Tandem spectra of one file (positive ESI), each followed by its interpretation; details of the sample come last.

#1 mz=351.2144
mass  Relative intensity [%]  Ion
55.055  7.1  C4H7+
69.071  13.5  C5H9+
71.086  7.1  C5H11+
74.097  12.2
81.071  24.6  C6H9+
83.049  7.8  C5H7O+
85.066  7.0  C5H9O+
93.070  11.6  C7H9+
95.086  25.7  C7H11+
105.071  7.0  C8H9+
107.086  19.0  C8H11+
109.065  7.0  C7H9O+
109.102  18.3  C8H13+
119.086  13.6  C9H11+
121.102  18.3  C9H13+
123.117  7.8  C9H15+
133.101  16.6  C10H13+
135.081  11.2  C9H11O+
135.118  8.5  C10H15+
143.086  7.4  C11H11+
145.101  16.4  C11H13+
147.118  9.3  C11H15+
149.097  8.3  C10H13O+
159.117  10.7  C12H15+
161.095  8.1
175.113  10.1  C12H15O+
177.125  7.6  C10H18NaO+
183.117  8.4  C14H15+
189.128  10.7  C13H17O+
263.179  7.7
291.140  8.5
291.197  7.4  C18H27O3+ (loss of H5NaO2)
305.250  7.8
315.231  14.8
333.201  7.2
351.214  100.0  C18H32NaO5+ precursor
Annotation: Best ion formula, uncertain: C18H32NaO5+. This ion alone may not settle the call. Observed at 564 s.

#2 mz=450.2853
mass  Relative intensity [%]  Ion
57.071  11.0  C4H9+
74.097  100.0  C4H12N+
76.108  3.7
135.080  17.2  C9H11O+
209.118  13.3  C12H17O3+
265.179  5.2
423.398  3.2
Annotation: Best ion formula, uncertain: C25H40NO6+. Observed at 549 s.

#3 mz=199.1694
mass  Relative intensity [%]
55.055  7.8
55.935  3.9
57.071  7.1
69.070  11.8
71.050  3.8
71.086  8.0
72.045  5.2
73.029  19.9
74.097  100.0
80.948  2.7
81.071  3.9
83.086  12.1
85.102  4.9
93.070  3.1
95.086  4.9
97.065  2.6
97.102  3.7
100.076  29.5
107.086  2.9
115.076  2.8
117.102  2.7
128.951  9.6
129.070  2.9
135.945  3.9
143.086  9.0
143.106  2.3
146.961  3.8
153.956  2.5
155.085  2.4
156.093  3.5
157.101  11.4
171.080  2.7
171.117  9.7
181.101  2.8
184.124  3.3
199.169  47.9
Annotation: Composition C12H23O2+; not identified further. Some main peaks are unassigned, so the spectrum may be mixed. Observed at 569 s.

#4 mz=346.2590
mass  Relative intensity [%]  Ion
57.071  6.8  C4H9+
74.097  100.0  C4H12N+
118.087  11.0  C5H12NO2+
146.082  16.1  C6H12NO3+
227.201  7.1  C14H27O2+
253.992  6.2
267.796  6.4
282.307  6.0
303.326  6.8
310.185  7.2
328.155  7.9
Annotation: Best ion formula, uncertain: C18H36NO5+. Observed at 509 s.

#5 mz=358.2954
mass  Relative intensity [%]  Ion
57.071  14.4  C4H9+
65.896  5.6
74.097  100.0  C4H12N+
303.322  6.7
Annotation: Best ion formula, uncertain: C20H40NO4+. Observed at 532 s.

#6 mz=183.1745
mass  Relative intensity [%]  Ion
55.055  14.8  C4H7+
56.943  3.9
57.034  3.5
57.071  71.1  C4H9+
67.055  25.6  C5H7+
69.070  14.6  C5H9+
71.050  80.8  C4H7O+
71.086  62.0  C5H11+
72.938  6.1
74.097  100.0
81.070  48.7  C6H9+
83.086  11.4  C6H11+
85.065  7.4  C5H9O+ (loss of C7H14)
93.070  2.8
95.050  3.0
95.086  36.5  C7H11+ (loss of C5H12O)
97.102  5.3  C7H13+ (loss of C5H10O)
105.034  9.0
109.102  27.6  C8H13+ (loss of C4H10O)
113.964  23.6
118.968  10.7
123.081  7.5
123.117  18.4  C9H15+ (loss of C3H8O)
131.975  8.6
137.002  3.5
137.132  4.7  C10H17+ (loss of C2H6O)
137.999  4.9
141.070  2.9
141.128  14.4  C9H17O+ (loss of C3H6)
141.959  3.1
141.983  4.5
155.085  7.3
155.975  4.2
159.969  7.2
168.094  4.9
183.175  96.3  C12H23O+ precursor
Annotation: Composition C12H23O+; not identified further. Observed at 567 s.

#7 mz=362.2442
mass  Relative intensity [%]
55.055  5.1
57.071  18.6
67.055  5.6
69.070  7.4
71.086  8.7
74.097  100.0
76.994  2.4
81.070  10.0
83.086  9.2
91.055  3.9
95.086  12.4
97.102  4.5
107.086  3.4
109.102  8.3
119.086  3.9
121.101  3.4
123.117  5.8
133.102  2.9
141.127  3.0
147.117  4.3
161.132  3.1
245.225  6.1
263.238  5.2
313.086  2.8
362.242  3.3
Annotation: Ranked ion formulas (unconfirmed): C20H32N3O3+ (85% of fragment height). Top candidate: [M+H]+ of C20H31N3O3. Assuming C20H32N3O3+: assigned ions: 263.238 C18H31O+, 147.117 C11H15+, 123.117 C9H15+, 109.102 C8H13+, 97.102 C7H13+, 95.086 C7H11+, 83.086 C6H11+, 81.070 C6H9+, 74.097 C4H12N+, 71.086 C5H11+, 69.070 C5H9+, 67.055 C5H7+, 57.071 C4H9+, 55.055 C4H7+. Observed at 503 s.

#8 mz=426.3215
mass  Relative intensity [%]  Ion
57.071  10.8  C4H9+
74.097  100.0  C4H12N+
162.864  2.6
250.904  2.5
303.331  3.0
Annotation: Best ion formula, uncertain: C24H44NO5+. Observed at 555 s.

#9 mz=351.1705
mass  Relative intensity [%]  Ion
57.071  5.4  C4H9+
69.071  7.1  C5H9+
74.097  6.6  C4H12N+
79.055  3.4
81.070  10.3  C6H9+
83.050  4.8  C5H7O+
83.086  7.7  C6H11+
86.061  3.1
93.070  5.9  C7H9+
95.086  13.8  C7H11+
105.070  6.3  C8H9+
107.086  7.0  C8H11+
109.065  3.1
109.102  10.2  C8H13+
111.080  3.2
117.070  3.6
119.086  6.5  C9H11+
121.102  6.1  C9H13+
123.082  4.1  C8H11O+
123.117  4.9  C9H15+
133.101  7.3  C10H13+
135.117  4.6  C10H15+
143.086  4.4  C11H11+
145.101  5.0  C11H13+
147.117  5.6  C11H15+
149.133  5.3  C11H17+
153.070  4.2  C12H9+
157.101  4.4  C12H13+
161.132  4.0
171.117  3.8
173.133  4.8  C13H17+
181.065  100.0  C13H9O+
187.149  5.3  C14H19+
209.133  3.1
251.163  3.2
287.202  3.0
Annotation: Best ion formula, uncertain: C21H23N2O3+. Observed at 569 s.

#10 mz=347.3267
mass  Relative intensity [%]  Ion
50.019  3.5
57.071  12.4  C4H9+
65.911  3.2
69.070  4.3  C5H9+
74.097  100.0  C4H12N+
81.071  4.5  C6H9+
93.071  7.7  C7H9+
95.086  8.3  C7H11+
105.070  5.8  C8H9+
107.086  6.2  C8H11+
109.102  5.5  C8H13+
119.086  6.4  C9H11+
121.102  5.7  C9H13+
130.050  3.5
133.101  4.2  C10H13+
135.117  5.1  C10H15+
145.102  5.2  C11H13+
147.080  3.5
159.117  5.6  C12H15+
168.956  3.8
173.133  5.7  C13H17+
175.113  3.4
187.112  3.7
218.885  18.2
242.211  4.8
265.158  5.0
269.153  6.8
301.181  5.1
301.217  5.1
303.327  4.6
329.173  7.6
Annotation: Best ion formula, uncertain: C19H43N2O3+. Observed at 523 s.

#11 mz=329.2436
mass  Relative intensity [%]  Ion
69.071  3.9
74.097  4.1  C4H12N+
81.070  4.6  C6H9+
93.070  4.1  C7H9+
95.086  6.6  C7H11+
98.097  18.8  C6H12N+
105.070  4.2  C8H9+
107.086  5.6  C8H11+
109.102  4.3  C8H13+
119.086  6.3  C9H11+
142.086  8.8  C7H12NO2+
143.085  3.5
145.102  4.6  C11H13+
147.117  3.5
168.139  23.8  C10H18NO+
171.117  5.7  C13H15+
183.117  3.7
184.133  5.9
195.117  4.6
197.132  4.2
198.149  14.9  C11H20NO2+
218.131  14.1  C14H18O2+•
225.128  4.1
225.160  8.6  C12H21N2O2+
227.106  3.5
227.176  52.9  C12H23N2O2+
241.123  4.4
268.264  10.2
269.117  4.5
269.156  3.7
283.169  5.3
293.154  3.6
297.218  100.0  C16H29N2O3+ (loss of CH4O)
303.311  4.1
311.163  9.8
311.201  6.0
Annotation: Best ion formula, uncertain: C17H33N2O4+. Observed at 504 s.

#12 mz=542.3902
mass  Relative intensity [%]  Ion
51.033  4.9
57.071  8.6  C4H9+
59.050  11.7  C3H7O+
68.975  4.9
74.097  96.0
101.060  100.0  C5H9O2+
172.836  4.6
188.011  4.4
221.791  6.2
221.812  11.5
422.743  5.0
Annotation: Best ion formula, uncertain: C26H56NO10+. This ion alone may not settle the call. Observed at 525 s.

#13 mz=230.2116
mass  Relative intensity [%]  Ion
57.071  13.3  C4H9+
58.066  6.2  C3H8N+
62.061  100.0  C2H8NO+
67.055  1.9
69.070  1.3
71.086  10.4  C5H11+
81.070  2.9
83.086  1.4
85.102  8.3  C6H13+
95.086  9.0  C7H11+
109.102  2.5
169.159  3.4
212.201  4.2  C13H26NO+ (loss of H2O)
213.185  10.7  C13H25O2+ (loss of NH3)
230.212  2.6  C13H28NO2+ precursor
Annotation: Tentatively N-(2-hydroxyethyl)undecanamide, CCCCCCCCCCC(=O)NCCO or a related isomer (C13H27NO2, [M+H]+). Likely class: Organonitrogen compounds. Observed at 518 s.
Chance of each structure for C13H27NO2 [M+H]+: N-(2-hydroxyethyl)undecanamide, CCCCCCCCCCC(=O)NCCO 52% | 2-aminoethyl undecanoate, CCCCCCCCCCC(=O)OCCN 4% | not listed 44%

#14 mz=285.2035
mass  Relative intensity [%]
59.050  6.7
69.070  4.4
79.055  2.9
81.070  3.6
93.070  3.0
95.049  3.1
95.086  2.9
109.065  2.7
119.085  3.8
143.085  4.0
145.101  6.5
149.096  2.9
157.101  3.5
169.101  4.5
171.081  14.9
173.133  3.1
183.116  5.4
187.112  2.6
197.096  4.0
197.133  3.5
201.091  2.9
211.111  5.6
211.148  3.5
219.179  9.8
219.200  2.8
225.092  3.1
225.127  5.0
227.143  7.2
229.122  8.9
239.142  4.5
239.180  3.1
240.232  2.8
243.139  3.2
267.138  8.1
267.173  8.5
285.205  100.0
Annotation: Small ions: 81.070 C6H9+, 79.055 C6H7+, 69.070 C5H9+. Observed at 534 s.

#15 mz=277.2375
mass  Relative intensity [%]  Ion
55.055  11.2  C4H7+
57.071  31.9  C4H9+
67.055  15.0  C5H7+
69.071  19.9  C5H9+
71.086  54.6  C5H11+
81.070  32.4  C6H9+
83.050  8.2  C5H7O+
83.086  13.1  C6H11+
85.065  8.3  C5H9O+
85.102  24.1  C6H13+
89.060  100.0
93.070  28.0  C7H9+
95.049  8.6  C6H7O+
95.086  33.2  C7H11+
105.070  17.6  C8H9+
107.086  25.7  C8H11+
109.102  18.8  C8H13+
119.086  19.3  C9H11+
121.101  25.8  C9H13+
123.081  9.8  C8H11O+
123.117  13.7  C9H15+
133.101  19.5  C10H13+
135.117  19.3  C10H15+
143.085  10.5
145.101  8.7
147.117  20.9  C11H15+
149.132  10.4  C11H17+
161.096  8.9
161.132  13.9  C12H17+
171.116  9.8
189.163  8.4
217.159  9.5
217.195  11.3
231.173  8.8
259.166  19.7
259.205  10.1
Annotation: [M+H]+ of C15H32O4; best candidate, uncertain: 2-[2-(2-nonoxyethoxy)ethoxy]ethanol, CCCCCCCCCOCCOCCOCCO. Likely class: Organooxygen compounds. Observed at 574 s.
Chance of each structure for C15H32O4 [M+H]+: 2-[2-(2-nonoxyethoxy)ethoxy]ethanol, CCCCCCCCCOCCOCCOCCO 54% | not listed 46%

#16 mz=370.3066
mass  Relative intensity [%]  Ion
57.071  11.4  C4H9+
74.097  100.0  C4H12N+
81.070  3.5
109.102  5.4  C8H13+
218.260  7.6
303.332  4.3
310.192  3.5
334.275  3.5
Annotation: Best ion formula, uncertain: C20H40N3O3+. Observed at 577 s.

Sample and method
Source given for the study: environmental samples
Instrument: Q Exactive HF
Preparation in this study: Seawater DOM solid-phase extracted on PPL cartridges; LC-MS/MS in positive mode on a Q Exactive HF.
Run details: material: seawater dissolved organic matter; extract: PPL solid-phase extraction; setting: ocean cast 43; method: LC-MS/MS positive mode, Q Exactive HF
Dataset: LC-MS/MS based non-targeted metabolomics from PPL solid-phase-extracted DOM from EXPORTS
Tags: DOM, LC-MS/MS
Accession: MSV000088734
